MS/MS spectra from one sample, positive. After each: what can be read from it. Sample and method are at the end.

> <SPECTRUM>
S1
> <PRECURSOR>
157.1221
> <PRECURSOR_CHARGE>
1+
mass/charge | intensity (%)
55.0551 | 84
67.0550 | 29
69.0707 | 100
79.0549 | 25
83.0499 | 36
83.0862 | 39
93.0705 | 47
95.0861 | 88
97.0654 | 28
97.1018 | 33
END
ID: Neutral losses: C2H4O2 to 97.1018. Fragments with one fitting formula: 97.1018 C7H13+, 97.0654 C6H9O+, 95.0861 C7H11+, 83.0862 C6H11+, 83.0499 C5H7O+, 69.0707 C5H9+, 67.0550 C5H7+, 55.0551 C4H7+. Observed at 0.0 min.

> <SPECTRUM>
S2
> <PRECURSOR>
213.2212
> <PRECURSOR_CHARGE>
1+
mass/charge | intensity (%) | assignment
55.0551 | 69 | C4H7+
57.0707 | 31 | C4H9+
69.0706 | 100 | C5H9+
71.0863 | 17 | C5H11+
81.0706 | 13 | C6H9+
83.0862 | 67 | C6H11+
88.0763 | 25 | 
95.0862 | 11 | C7H11+
97.1018 | 56 | C7H13+
111.1172 | 22 | C8H15+
END
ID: Likely formula C14H28O ([M+H]+, ion C14H29O+). Likely class: Fatty Acyls. (p = 0.90). Observed at 0.1 min.

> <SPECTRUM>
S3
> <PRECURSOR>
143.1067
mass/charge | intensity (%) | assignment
55.0187 | 15 | C3H3O+ (loss of C5H12O)
55.0551 | 83 | C4H7+ (loss of C4H8O2)
57.0707 | 17 | C4H9+ (loss of C4H6O2)
69.0707 | 100 | C5H9+ (loss of C3H6O2)
73.0292 | 39 | C3H5O2+ (loss of C5H10)
79.0550 | 15 | C6H7+ (loss of C2H8O2)
83.0498 | 17 | C5H7O+ (loss of C3H8O)
83.0862 | 44 | C6H11+ (loss of C2H4O2)
102.0920 | 27 | 
143.1072 | 35 | precursor
END
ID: Likely formula C8H14O2 ([M+H]+, ion C8H15O2+). (p = 0.74). Observed at 0.2 min.
Ranked candidates for C8H14O2 [M+H]+: 21% gamma-Octanolactone, CCCCC1CCC(=O)O1 | 15% CCCC1CCCC(=O)O1 | 3% 5-butan-2-yloxolan-2-one, CCC(C)C1CCC(=O)O1 | 61% none of these

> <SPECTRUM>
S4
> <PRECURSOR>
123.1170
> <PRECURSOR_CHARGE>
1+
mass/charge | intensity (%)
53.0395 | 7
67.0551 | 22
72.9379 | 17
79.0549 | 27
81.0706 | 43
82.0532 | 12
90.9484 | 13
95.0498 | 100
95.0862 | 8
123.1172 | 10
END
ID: Ion formula probably C9H15+. Observed at 0.2 min.

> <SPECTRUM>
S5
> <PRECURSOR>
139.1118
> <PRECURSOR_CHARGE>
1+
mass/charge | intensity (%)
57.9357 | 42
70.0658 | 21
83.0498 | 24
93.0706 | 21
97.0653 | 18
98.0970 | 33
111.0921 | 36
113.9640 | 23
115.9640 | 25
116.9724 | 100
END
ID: Neutral losses: C3H6 to 97.0653, C2H6O to 93.0706, C4H8 to 83.0498. Fragments with one fitting formula: 111.0921 C6H11N2+, 98.0970 C6H12N+, 97.0653 C6H9O+, 93.0706 C7H9+, 83.0498 C5H7O+, 70.0658 C4H8N+. Observed at 0.2 min.

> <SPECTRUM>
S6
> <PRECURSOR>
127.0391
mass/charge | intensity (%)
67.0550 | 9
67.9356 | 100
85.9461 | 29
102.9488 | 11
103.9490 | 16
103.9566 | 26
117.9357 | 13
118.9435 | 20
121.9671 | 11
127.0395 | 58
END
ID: The ion is C6H7O3+. Much of the strong signal is not assigned to this ion. Observed at 0.2 min.

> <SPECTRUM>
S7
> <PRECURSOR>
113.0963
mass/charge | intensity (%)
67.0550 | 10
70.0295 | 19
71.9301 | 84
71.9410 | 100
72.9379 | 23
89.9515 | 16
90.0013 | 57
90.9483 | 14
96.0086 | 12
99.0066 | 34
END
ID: Ion formula probably C7H13O+. This scan alone may not settle the call. Much of the strong signal is not assigned to this ion. Observed at 0.2 min.

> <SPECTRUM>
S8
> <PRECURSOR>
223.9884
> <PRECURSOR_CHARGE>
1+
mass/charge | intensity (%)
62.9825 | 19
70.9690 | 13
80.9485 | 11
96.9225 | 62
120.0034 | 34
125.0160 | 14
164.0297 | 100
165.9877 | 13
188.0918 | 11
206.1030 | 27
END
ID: Likely inorganic or metal-containing ion. This scan alone may not settle the call. (p = 0.78). Observed at 0.2 min.

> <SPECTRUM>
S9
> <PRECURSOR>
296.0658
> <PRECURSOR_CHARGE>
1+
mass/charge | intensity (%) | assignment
60.0816 | 3 | 
71.0738 | 2 | 
86.0971 | 26 | C5H12N+
104.1076 | 100 | C5H14NO+ choline
120.0034 | 4 | 
169.9863 | 16 | 
236.9930 | 36 | C5H11KO6P+ (*CCOP(=O)([O-])OCC(O)CO)
296.0663 | 63 | precursor
END
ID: Likely Glycero-3-phosphocholine, C[N+](C)(C)CCOP(=O)([O-])OCC(O)CO (C8H20NO6P, [M+K]+). (p = 0.79). Observed at 0.3 min.
Ranked candidates for C8H20NO6P [M+K]+: 79% Glycero-3-phosphocholine, C[N+](C)(C)CCOP(=O)([O-])OCC(O)CO | 21% none of these

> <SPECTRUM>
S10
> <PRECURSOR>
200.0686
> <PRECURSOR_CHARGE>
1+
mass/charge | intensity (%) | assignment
62.9826 | 2 | 
70.0657 | 7 | C4H8N+
72.0815 | 21 | C4H10N+
80.9488 | 3 | 
112.0760 | 6 | C6H10NO+ (loss of CH5KO2)
129.1029 | 27 | 
140.0685 | 5 | 
140.9952 | 82 | C4H6KO3+ (loss of C3H9N)
156.0786 | 5 | C6H15KNO+ (loss of CO2)
200.0688 | 100 | precursor
END
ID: Ion formula probably C7H15KNO3+. Another ion of the same compound would help confirm this. (p = 0.60). Observed at 0.3 min.

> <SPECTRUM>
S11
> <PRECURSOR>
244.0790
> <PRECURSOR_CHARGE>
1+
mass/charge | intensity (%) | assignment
96.9223 | 4 | 
112.0510 | 19 | 
134.0191 | 6 | 
176.0425 | 10 | 
176.0660 | 31 | 
184.0947 | 4 | 
185.9603 | 18 | 
203.0531 | 100 | C6H12NaO6+ (loss of C2H3N)
226.0686 | 6 | 
244.0794 | 77 | precursor
END
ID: Likely formula C8H15NO6 ([M+Na]+, ion C8H15NNaO6+). Likely class: Organooxygen compounds. This scan alone may not settle the call. (p = 0.84). Observed at 0.3 min.

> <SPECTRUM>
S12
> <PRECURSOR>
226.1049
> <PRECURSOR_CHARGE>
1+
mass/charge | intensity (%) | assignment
62.9827 | 3 | 
70.0016 | 4 | 
98.9196 | 3 | 
104.9928 | 28 | 
105.9962 | 14 | 
116.9930 | 3 | 
117.9962 | 4 | 
167.0318 | 100 | C6H8NaO4+ (loss of C3H9N)
208.1258 | 3 | 
226.1038 | 14 | precursor
END
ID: Likely Acetylcarnitine, CC(=O)OC(CC(=O)O)C[N+](C)(C)C (C9H17NO4, [M+Na]+). (p = 0.85). Observed at 0.3 min.
Ranked candidates for C9H18NO4 [M+Na]+: 85% Acetylcarnitine, CC(=O)OC(CC(=O)O)C[N+](C)(C)C | 15% none of these

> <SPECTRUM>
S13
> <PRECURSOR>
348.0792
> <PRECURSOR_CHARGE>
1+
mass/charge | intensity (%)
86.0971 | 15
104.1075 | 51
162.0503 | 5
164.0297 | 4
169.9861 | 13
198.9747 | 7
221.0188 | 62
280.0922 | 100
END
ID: Fragments with one fitting formula: 104.1075 C5H14NO+, 86.0971 C5H12N+. Observed at 0.3 min.

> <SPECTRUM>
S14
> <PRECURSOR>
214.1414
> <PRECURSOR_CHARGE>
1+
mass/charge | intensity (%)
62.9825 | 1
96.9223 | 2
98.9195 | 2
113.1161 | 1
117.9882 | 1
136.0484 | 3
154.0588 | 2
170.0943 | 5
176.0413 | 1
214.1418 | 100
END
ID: The ion is C9H21NNaO3+. Another ion of the same compound would help confirm this. Observed at 0.3 min.

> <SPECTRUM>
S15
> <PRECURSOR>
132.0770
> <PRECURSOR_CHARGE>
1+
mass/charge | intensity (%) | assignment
55.0551 | 3 | 
60.0816 | 7 | C3H10N+ (loss of CN2O2)
69.0706 | 4 | 
73.0655 | 2 | 
86.0971 | 63 | 
87.0560 | 5 | C3H7N2O+ (loss of CH3NO)
90.0556 | 100 | C3H8NO2+ (loss of CH2N2)
114.0664 | 3 | 
132.0771 | 58 | precursor
END
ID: Likely Creatine, CN(CC(=O)O)C(=N)N (C4H9N3O2, [M+H]+). (p = 0.87). Observed at 0.3 min.
Ranked candidates for C4H9N3O2 [M+H]+: 87% Creatine, CN(CC(=O)O)C(=N)N | 13% none of these

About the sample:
Source: Mus musculus
Acquired on: Q Exactive Plus
Study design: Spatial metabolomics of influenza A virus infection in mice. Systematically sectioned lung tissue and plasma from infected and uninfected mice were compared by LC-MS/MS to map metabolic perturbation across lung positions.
Sample metadata: latitude and longitude as deposited: 35.19 N, 97.44 W; treatment: influenza A virus infection; method: C8 reverse phase, positive polarity, ddMS2, Q Exactive Plus; material: plasma; health: influenza; extract: methanol-water then dichloromethane-methanol
Project: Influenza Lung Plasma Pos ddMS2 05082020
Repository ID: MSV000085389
